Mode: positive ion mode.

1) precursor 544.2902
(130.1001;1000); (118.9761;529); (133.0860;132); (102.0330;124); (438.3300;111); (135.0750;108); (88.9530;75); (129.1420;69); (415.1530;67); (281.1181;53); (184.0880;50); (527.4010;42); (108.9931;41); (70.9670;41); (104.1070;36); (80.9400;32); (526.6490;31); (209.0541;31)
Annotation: Not annotated. tR 737 s.

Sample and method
Source: Homo sapiens
Instrument: Orbitrap Eclipse
Study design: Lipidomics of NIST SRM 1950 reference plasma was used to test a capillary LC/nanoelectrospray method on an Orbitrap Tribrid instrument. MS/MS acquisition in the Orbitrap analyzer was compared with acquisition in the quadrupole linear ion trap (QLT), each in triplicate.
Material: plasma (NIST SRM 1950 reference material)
Method: MS/MS in quadrupole linear ion trap
Data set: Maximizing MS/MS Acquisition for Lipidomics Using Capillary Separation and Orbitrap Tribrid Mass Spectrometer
Tags: lipidomics, nanoLC, tribrid instrument
